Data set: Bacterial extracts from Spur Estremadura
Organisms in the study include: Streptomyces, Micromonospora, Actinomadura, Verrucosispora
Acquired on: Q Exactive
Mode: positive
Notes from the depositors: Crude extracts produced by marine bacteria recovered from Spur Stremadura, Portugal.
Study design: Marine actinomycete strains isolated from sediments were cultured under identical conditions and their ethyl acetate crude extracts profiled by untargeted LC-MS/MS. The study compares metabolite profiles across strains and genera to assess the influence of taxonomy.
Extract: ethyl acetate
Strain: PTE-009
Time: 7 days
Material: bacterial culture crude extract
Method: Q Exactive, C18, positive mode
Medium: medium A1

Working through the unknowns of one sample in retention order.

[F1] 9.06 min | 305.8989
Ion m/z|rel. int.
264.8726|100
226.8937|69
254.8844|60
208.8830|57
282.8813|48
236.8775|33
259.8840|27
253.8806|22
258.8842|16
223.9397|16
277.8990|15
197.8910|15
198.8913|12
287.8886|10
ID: Likely inorganic or metal-containing ion. Confidence 0.80.

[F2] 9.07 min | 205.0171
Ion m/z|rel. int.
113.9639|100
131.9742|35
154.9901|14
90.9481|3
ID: Likely inorganic or metal-containing ion. Confidence 0.80.

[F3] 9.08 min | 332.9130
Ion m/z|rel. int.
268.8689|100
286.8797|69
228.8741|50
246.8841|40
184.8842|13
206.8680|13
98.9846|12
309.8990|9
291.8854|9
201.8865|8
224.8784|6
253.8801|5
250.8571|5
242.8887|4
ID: Likely inorganic or metal-containing ion. Confidence 0.80.

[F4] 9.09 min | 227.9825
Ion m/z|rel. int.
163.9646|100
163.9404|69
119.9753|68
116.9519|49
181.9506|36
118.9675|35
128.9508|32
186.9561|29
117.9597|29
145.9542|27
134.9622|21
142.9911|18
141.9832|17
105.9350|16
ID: Likely inorganic or metal-containing ion. Confidence 0.80.

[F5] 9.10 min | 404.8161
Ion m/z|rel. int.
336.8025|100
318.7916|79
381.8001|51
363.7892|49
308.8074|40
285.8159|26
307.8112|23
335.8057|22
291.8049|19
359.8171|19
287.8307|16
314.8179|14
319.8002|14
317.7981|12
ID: Likely inorganic or metal-containing ion. Confidence 0.80.

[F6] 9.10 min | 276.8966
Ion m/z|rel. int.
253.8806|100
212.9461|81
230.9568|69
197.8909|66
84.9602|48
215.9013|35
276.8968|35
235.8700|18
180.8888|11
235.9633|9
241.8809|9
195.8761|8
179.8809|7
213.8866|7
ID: Likely inorganic or metal-containing ion. Confidence 0.80.

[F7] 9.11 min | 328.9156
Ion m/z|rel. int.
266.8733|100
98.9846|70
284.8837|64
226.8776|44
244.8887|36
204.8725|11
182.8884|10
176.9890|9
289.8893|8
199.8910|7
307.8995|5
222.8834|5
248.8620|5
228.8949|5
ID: Likely inorganic or metal-containing ion. Confidence 0.80.

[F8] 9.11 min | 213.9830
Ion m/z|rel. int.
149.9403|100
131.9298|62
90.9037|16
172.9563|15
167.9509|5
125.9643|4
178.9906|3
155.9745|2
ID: Likely inorganic or metal-containing ion. Confidence 0.80.
